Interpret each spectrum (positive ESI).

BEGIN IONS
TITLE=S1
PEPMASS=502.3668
72.082 3 C4H10N+
80.055 3
91.054 17 C7H7+
104.996 4
125.095 3
145.070 3
155.009 3
161.094 3
219.173 4
221.137 4
225.123 4
251.842 2
262.125 3
263.033 3
295.156 4 C19H21NO2+•
387.237 3
390.247 4
391.242 2
410.306 28 C27H40NO2+ (C7H8 lost)
411.310 7
454.696 3
502.368 100 C34H48NO2+ (precursor)
END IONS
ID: Tentative composition C34H48NO2+. Confidence 0.83. RT 6.7 min.

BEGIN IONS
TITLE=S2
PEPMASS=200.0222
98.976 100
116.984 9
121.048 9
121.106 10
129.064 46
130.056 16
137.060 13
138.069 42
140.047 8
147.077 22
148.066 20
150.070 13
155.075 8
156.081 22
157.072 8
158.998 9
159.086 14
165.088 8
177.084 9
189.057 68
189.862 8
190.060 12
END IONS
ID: Likely inorganic or metal-containing ion. A better scan would help confirm this. Confidence 0.78. RT 6.3 min.

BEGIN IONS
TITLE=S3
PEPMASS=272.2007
130.071 1
131.069 1
145.053 1
158.063 1
159.068 29 C10H9NO+•
160.074 5
161.075 1
169.084 1
172.076 13 C11H10NO+ (C7H16 lost)
173.082 3
184.074 2
185.081 4
186.089 2
270.185 1
272.200 100 C18H26NO+ (precursor)
END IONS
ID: Tentatively 2-Nonylquinolin-4(1h)-One, CCCCCCCCCc1cc(=O)c2ccccc2[nH]1 (C18H25NO, [M+H]+). A better scan would help confirm this. Confidence 0.57. RT 6.2 min.
Ranked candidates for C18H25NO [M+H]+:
2-Nonylquinolin-4(1h)-One, CCCCCCCCCc1cc(=O)c2ccccc2[nH]1, p=0.57
none of these, p=0.43

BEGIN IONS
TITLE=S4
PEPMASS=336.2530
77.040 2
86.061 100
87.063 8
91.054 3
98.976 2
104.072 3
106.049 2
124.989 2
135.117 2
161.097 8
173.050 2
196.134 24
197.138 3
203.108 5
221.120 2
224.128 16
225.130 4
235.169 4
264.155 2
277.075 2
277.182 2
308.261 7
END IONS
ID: Ion formula C20H34NO3+; adduct and structure open. A better scan would help confirm this. RT 7.0 min.

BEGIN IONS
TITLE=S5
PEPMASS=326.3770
184.205 2 C12H26N+ (C10H22 lost)
185.209 1
186.221 19 C12H28N+ (C10H20 lost)
187.224 3
326.377 100 C22H48N+ (precursor)
END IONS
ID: [M]+ of C22H48N; probably Didecyl-dimethylammonium, CCCCCCCCCC[N+](C)(C)CCCCCCCCCC or a near isomer. Class: Organonitrogen compounds. Confidence 0.81. RT 6.6 min.
Ranked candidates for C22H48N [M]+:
Didecyl-dimethylammonium, CCCCCCCCCC[N+](C)(C)CCCCCCCCCC, p=0.81
none of these, p=0.19

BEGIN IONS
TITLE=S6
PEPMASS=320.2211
77.043 4
85.102 3
86.105 4
93.073 7
103.054 3
120.081 100 C8H10N+
121.083 10
131.049 6 C9H7O+ (C10H23NO2 lost)
138.057 4
147.088 5
149.059 14 C9H9O2+ (C10H21NO lost)
160.987 8
166.088 24
167.090 4
180.971 5
189.058 3
193.912 3
198.900 5
227.103 6
236.057 4
239.931 3
243.133 8
END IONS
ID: [M+H]+ of C19H29NO3; probably Phe-C10:0, CCCCCCCCCC(=O)NC(Cc1ccccc1)C(=O)O or a near isomer. Class: Carboxylic acids and derivatives. A better scan would help confirm this. Confidence 0.75. RT 6.5 min.
Ranked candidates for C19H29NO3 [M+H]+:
Phe-C10:0, CCCCCCCCCC(=O)NC(Cc1ccccc1)C(=O)O, p=0.47
2-(3,7-dimethyloctanoylamino)-3-phenylpropanoic acid, CC(C)CCCC(C)CC(=O)NC(Cc1ccccc1)C(=O)O, p=0.11
none of these, p=0.42

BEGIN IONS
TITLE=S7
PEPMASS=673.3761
129.054 1
137.062 1
169.050 2 C8H9O4+
211.129 9 C10H20NaO3+
315.105 29 C12H20NaO8+
316.108 3
317.118 1
333.116 3
334.120 2
337.191 1
357.194 1
381.262 35
382.268 6
383.269 1
485.230 1
503.247 14
504.252 3
505.255 1
520.220 1
527.320 19 C26H48NaO9+ (C6H10O4 lost)
528.322 3
673.377 100 C32H58NaO13+ (precursor)
END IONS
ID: [M+Na]+ of C32H58O13; a weak lead is Rha-Rha-C10-C10, CCCCCCCC(CC(=O)O)OC(=O)CC(CCCCCCC)OC1OC(C)C(O)C(O)C1OC1OC(C)C(O)C(O)C1O or something close to it. Class: Fatty Acyls. Confidence 0.66. RT 6.7 min.
Ranked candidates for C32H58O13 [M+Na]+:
Rha-Rha-C10-C10, CCCCCCCC(CC(=O)O)OC(=O)CC(CCCCCCC)OC1OC(C)C(O)C(O)C1OC1OC(C)C(O)C(O)C1O, p=0.66
CCCCCCCC(CC(=O)O)OC(=O)CC(CCCCCCC)OC1OC(C)C(O)C(OC2OC(C)C(O)C(O)C2O)C1O, p=0.06
CCCCCCCC(CC(=O)O)OC(=O)CC(CCCCCCC)OC1(OC2OC(C)C(O)C(O)C2O)COC(C)C(O)C1O, p=0.05
CCCCCC(C)C(CC(=O)O)OC(=O)CC(OC1OC(C)C(O)C(O)C1OC1OC(C)C(O)C(O)C1O)C(C)CCCCC, p=0.04
none of these, p=0.19

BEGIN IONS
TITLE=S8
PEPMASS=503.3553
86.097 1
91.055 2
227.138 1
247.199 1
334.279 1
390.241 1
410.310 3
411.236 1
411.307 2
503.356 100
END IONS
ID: By mass alone: 91.055 C7H7+, 86.097 C5H12N+. Commonly read as 91.055 (benzyl or tropylium), 86.097 (leucine or isoleucine immonium), though other structures fit. RT 7.0 min.

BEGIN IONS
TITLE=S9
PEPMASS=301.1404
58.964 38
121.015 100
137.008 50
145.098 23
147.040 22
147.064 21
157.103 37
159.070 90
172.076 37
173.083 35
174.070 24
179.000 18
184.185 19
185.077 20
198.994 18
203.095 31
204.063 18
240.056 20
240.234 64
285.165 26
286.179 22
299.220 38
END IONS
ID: Ion formula C16H22NaO4+; adduct and structure open. Another ion of the same compound would help confirm this. RT 7.2 min.

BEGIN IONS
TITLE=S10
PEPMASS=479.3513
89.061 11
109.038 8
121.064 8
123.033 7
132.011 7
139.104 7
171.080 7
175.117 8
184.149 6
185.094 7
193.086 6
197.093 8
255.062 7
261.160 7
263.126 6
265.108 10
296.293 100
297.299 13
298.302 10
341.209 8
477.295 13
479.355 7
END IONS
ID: Tentative composition C24H51N2O5S+. A better scan would help confirm this. RT 6.4 min.

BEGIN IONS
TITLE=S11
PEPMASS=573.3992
71.085 13 C5H11+
87.046 6
89.061 20
92.058 6
121.066 22
123.081 9 C8H11O+
133.086 100
135.079 8
147.081 19 C10H11O+
149.096 11 C10H13O+
149.133 7 C11H17+
165.095 28
166.094 12
177.112 22
209.117 15 C12H17O3+
247.207 75 C17H27O+
248.209 16
253.106 6 C13H17O5+
291.229 26
292.234 16
335.257 7 C21H35O3+
421.664 8
END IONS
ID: C31H57O9+; most likely C31H56O9 as [M+H]+. No structure assigned. Confidence 0.85. RT 7.2 min.
Ranked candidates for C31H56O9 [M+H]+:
CCCCCCCCCc1ccc(OCCOCCOCCOCCOCCOCCOCCOCCO)cc1, p=0.53
CCCCCCC(C)(C)c1ccc(OCCOCCOCCOCCOCCOCCOCCOCCO)cc1, p=0.03
CCC(C)CCC(CC)c1ccc(OCCOCCOCCOCCOCCOCCOCCOCCO)cc1, p=0.03
none of these, p=0.41

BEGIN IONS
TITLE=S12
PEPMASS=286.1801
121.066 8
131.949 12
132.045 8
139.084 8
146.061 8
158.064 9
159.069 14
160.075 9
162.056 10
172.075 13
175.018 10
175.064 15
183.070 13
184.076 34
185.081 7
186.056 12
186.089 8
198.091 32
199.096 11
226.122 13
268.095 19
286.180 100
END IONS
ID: No confident match or formula. RT 6.0 min.

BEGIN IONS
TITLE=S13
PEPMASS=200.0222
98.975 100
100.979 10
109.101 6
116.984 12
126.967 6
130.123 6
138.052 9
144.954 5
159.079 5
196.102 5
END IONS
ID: Likely inorganic or metal-containing ion. Confidence 0.80. RT 6.8 min.

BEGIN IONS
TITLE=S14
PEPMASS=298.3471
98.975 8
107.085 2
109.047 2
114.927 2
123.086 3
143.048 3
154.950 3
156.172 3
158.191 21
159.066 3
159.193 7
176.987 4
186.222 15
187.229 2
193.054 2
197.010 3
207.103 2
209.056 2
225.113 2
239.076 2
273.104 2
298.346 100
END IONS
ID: Tentative composition C20H44N+. RT 6.3 min.

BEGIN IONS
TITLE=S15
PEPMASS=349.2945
69.071 9
71.086 6 C5H11+
89.060 100
100.078 59
101.080 6
113.133 9 C8H17+
125.000 7
133.087 44
134.089 10
134.107 6
145.052 8
148.041 8
151.097 12 C6H15O4+ (C13H26O lost)
157.091 7
161.065 8
171.113 6
172.107 7
177.110 11
238.147 8
251.094 10
262.243 6
305.170 7
END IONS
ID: C19H41O5+; most likely C19H40O5 as [M+H]+. No structure assigned. Confidence 0.79. RT 7.1 min.

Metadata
Acquired on: impact
Run details: medium: LB; setting: static 24-well plate, 37 C; time: 72 h; run type: medium control
Dataset: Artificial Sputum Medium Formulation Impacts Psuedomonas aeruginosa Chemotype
Tags: artificial sputum medium, ASM, Biofilm
MassIVE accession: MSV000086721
